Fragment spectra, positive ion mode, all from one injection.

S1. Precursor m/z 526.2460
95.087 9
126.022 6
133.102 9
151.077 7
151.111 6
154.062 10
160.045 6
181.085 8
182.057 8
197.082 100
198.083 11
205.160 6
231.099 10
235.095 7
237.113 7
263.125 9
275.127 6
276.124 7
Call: By mass alone: 133.102 C10H13+, 95.087 C7H11+. No confident formula. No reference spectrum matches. RT = 2.8 min

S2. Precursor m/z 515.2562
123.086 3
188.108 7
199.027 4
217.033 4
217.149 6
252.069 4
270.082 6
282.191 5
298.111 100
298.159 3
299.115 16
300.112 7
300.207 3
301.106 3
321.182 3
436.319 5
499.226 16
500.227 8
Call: Tentative formulas, best first: C28H39N2O5S+ (84% of fragment height). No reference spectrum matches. RT = 2.8 min

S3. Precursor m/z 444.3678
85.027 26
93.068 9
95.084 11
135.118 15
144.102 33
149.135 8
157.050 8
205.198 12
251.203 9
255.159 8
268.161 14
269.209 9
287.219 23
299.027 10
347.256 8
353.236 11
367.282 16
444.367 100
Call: Tentatively the lipid CAR 18:0;O (C25H49NO5, [M+H]+). RT = 3.0 min

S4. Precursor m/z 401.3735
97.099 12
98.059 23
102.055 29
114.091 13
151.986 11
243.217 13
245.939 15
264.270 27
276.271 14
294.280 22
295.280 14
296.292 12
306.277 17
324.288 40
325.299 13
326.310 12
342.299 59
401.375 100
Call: By mass alone: 102.055 C4H8NO2+. No confident formula. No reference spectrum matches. RT = 3.2 min

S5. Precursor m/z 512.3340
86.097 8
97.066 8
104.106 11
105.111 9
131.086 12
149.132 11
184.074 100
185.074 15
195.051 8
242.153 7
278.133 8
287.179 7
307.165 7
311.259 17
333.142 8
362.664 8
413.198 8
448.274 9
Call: C24H51NO8P+; most likely C24H50NO8P as [M+H]+. No structure assigned. RT = 3.2 min.
Possible structures for C24H50NO8P [M+H]+ (probability): 0.05 CCCCCCCCOCC(COP(=O)([O-])OCC[N+](C)(C)C)OCCCCCCCC(=O)O (in silico); 0.05 CCCCCCCCOC(COCCCCCCCC(=O)O)COP(=O)([O-])OCC[N+](C)(C)C (in silico); 0.90 not listed
Fragment ions: 86.097: C5H12N+; 97.066: C6H9O+; 131.086: C10H11+; 149.132: C11H17+; 184.074: C5H15NO4P+; 242.153: C9H25NO4P+; 311.259: C19H35O3+

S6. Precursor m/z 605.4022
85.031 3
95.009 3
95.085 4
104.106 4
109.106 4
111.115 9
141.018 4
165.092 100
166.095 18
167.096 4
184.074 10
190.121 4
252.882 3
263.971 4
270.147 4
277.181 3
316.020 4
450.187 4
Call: Ion formula C35H57O8+; adduct and structure open. This scan alone may not settle the call. RT = 3.2 min.
Fragment ions: 165.092: C10H13O2+; 184.074: C9H12O4+•

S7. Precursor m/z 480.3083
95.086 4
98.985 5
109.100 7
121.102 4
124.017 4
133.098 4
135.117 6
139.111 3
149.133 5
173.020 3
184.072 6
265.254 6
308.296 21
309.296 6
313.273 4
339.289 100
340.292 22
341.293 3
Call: Ion formula C23H47NO7P+; adduct and structure open. Class: Glycerophospholipids. This scan alone may not settle the call. RT = 3.7 min.
Fragment ions: 95.086: C7H11+; 98.985: H4O4P+; 121.102: C9H13+; 135.117: C10H15+; 149.133: C11H17+; 265.254: C18H33O+; 308.296: C20H38NO+; 339.289: C21H39O3+

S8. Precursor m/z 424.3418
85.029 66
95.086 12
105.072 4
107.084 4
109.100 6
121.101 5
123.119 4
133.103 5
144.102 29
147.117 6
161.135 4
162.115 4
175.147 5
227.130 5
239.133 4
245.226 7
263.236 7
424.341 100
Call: Probably CAR 18:2, C25H46NO4, as [M]+. RT = 3.7 min.
Fragment ions: 85.029: C4H5O2+; 95.086: C7H11+; 121.101: C9H13+; 144.102: C7H14NO2+; 147.117: C11H15+; 245.226: C18H29+; 424.341: C25H46NO4+ precursor

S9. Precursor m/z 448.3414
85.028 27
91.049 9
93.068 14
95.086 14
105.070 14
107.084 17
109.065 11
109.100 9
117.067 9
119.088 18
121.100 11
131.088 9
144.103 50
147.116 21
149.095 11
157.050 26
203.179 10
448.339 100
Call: By mass alone: 147.116 C11H15+, 105.070 C8H9+, 95.086 C7H11+, 85.028 C4H5O2+. No confident formula. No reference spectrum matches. RT = 3.8 min

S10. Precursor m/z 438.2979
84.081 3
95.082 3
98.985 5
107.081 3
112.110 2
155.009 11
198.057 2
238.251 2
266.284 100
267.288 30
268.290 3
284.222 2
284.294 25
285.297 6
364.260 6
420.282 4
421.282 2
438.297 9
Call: C21H45NO6P+; most likely C21H44NO6P as [M+H]+. No structure assigned. This scan alone may not settle the call. RT = 3.8 min.
Fragment ions: 98.985: H4O4P+; 266.284: C18H36N+; 284.294: C18H38NO+; 364.260: C18H39NO4P+; 438.297: C21H45NO6P+ precursor

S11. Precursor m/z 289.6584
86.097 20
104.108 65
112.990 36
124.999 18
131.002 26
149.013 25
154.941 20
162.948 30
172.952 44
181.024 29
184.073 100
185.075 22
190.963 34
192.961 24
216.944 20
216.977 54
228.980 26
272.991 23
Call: By mass alone: 86.097 C5H12N+. No confident formula. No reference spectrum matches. RT = 3.8 min

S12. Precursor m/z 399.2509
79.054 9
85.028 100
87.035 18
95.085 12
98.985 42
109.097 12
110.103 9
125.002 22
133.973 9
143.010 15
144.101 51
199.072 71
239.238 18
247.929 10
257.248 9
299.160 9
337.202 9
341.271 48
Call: [M+H]+ of C18H39O7P; best candidate, uncertain: Tri(butoxyethyl)phosphate, CCCCOCCOP(=O)(OCCOCCCC)OCCOCCCC. Class: Organic phosphoric acids and derivatives. RT = 4.0 min.
Possible structures for C18H39O7P [M+H]+ (probability): 0.63 Tri(butoxyethyl)phosphate, CCCCOCCOP(=O)(OCCOCCCC)OCCOCCCC; 0.07 tris[1-(2-methylpropoxy)ethyl] phosphate, CC(C)COC(C)OP(=O)(OC(C)OCC(C)C)OC(C)OCC(C)C; 0.30 not listed
Fragment ions: 79.054: C6H7+; 85.028: C4H5O2+; 95.085: C7H11+; 98.985: H4O4P+; 143.010: C2H8O5P+; 199.072: C6H16O5P+; 239.238: C16H31O+; 257.248: C16H33O2+

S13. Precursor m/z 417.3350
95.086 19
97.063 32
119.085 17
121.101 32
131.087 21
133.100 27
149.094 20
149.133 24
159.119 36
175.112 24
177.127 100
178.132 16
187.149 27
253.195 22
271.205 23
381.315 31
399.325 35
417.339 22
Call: Ion formula C27H45O3+; adduct and structure open. This scan alone may not settle the call. RT = 4.0 min

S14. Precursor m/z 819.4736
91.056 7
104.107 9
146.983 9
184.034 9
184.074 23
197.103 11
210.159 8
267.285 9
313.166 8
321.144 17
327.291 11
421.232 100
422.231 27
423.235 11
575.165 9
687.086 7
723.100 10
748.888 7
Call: Ion formula C36H78NaO14P2+; adduct and structure open. This scan alone may not settle the call. RT = 4.0 min.
Fragment ions: 184.074: C9H12O4+•; 197.103: C7H17O6+; 313.166: C16H25O6+; 321.144: C12H27NaO6P+; 327.291: C20H39O3+; 421.232: C18H39NaO7P+

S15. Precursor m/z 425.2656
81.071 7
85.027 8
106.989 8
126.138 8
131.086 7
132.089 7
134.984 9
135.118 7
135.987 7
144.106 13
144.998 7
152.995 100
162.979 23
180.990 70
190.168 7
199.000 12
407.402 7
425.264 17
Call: Tentative composition C22H37N2O6+. This scan alone may not settle the call. Much of the strong signal is not assigned to this ion. RT = 4.8 min

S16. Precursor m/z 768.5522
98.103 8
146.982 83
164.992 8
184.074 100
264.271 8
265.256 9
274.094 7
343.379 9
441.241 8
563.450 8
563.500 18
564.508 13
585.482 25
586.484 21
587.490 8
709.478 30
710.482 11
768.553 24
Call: Ion formula C43H79NO8P+; adduct and structure open. This scan alone may not settle the call. RT = 5.0 min

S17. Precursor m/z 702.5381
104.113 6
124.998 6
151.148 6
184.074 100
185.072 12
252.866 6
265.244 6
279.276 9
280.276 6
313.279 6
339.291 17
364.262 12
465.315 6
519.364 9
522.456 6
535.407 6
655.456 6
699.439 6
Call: Tentative composition C39H77NO7P+. RT = 5.2 min.
Fragment ions: 151.148: C11H19+; 184.074: C5H15NO4P+; 339.291: C21H39O3+; 522.456: C32H60NO4+

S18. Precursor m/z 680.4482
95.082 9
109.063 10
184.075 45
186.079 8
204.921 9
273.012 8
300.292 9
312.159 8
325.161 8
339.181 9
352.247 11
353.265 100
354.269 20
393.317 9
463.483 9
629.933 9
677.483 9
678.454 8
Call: Tentative composition C34H67NO10P+. RT = 5.3 min

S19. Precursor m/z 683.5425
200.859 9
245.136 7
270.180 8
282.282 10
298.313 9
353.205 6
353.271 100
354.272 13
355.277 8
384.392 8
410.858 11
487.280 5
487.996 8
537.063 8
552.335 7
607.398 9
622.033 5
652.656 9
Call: Ion formula C38H76NaO8+; adduct and structure open. This scan alone may not settle the call. RT = 5.3 min.
Fragment ions: 245.136: C10H22NaO5+; 353.271: C21H37O4+

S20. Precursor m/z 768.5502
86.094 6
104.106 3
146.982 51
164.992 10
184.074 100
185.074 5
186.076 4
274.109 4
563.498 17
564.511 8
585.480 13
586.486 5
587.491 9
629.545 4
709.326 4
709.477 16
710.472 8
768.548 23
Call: Tentative composition C43H79NO8P+. RT = 5.6 min.
Fragment ions: 184.074: C5H15NO4P+; 274.109: C15H16NO4+; 564.511: C32H71NO4P+; 768.548: C43H79NO8P+ precursor

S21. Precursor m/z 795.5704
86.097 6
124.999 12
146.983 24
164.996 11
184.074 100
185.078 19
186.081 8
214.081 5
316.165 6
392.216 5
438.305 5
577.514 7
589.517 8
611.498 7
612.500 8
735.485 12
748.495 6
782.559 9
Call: Tentative composition C45H81NO8P+. RT = 5.8 min

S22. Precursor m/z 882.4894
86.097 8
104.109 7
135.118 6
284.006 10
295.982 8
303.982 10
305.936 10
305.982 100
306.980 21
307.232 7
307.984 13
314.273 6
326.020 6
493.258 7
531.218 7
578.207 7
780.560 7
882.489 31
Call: By mass alone: 135.118 C10H15+, 86.097 C5H12N+. No confident formula. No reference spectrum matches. RT = 6.0 min

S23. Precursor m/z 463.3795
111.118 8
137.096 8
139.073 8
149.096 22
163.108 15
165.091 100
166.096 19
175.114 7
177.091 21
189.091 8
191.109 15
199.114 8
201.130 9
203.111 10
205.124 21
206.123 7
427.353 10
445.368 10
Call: C29H51O4+; most likely C29H50O4 as [M+H]+. No structure assigned. Class: Prenol lipids. RT = 6.1 min.
Fragment ions: 111.118: C8H15+; 137.096: C9H13O+; 149.096: C10H13O+; 165.091: C10H13O2+; 177.091: C11H13O2+; 189.091: C12H13O2+; 205.124: C13H17O2+; 445.368: C29H49O3+

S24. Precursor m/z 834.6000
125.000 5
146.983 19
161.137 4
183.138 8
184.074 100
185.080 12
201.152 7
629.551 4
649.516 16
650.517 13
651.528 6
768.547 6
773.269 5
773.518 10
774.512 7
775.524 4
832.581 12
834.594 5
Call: C48H85NO8P+; most likely C48H84NO8P as [M+H]+. No structure assigned. Class: Glycerophospholipids. RT = 6.1 min.
Fragment ions: 125.000: C2H6O4P+; 183.138: C11H19O2+; 184.074: C5H15NO4P+; 649.516: C36H74O7P+; 650.517: C42H68NO4+; 834.594: C48H85NO8P+ precursor

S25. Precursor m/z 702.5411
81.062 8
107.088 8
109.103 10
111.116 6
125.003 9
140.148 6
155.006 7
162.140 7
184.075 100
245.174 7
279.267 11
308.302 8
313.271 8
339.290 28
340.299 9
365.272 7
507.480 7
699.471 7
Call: Tentative composition C39H77NO7P+. RT = 6.3 min.
Fragment ions: 184.075: C5H15NO4P+; 245.174: C13H25O4+; 339.290: C21H39O3+; 507.480: C33H63O3+

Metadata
Sample origin: Mus musculus
Mass spectrometer: impact
Genotype: ApoE knockout
Material: feces
Project: ApoE-Knockout Mice Hypoxia Antibiotics
Repository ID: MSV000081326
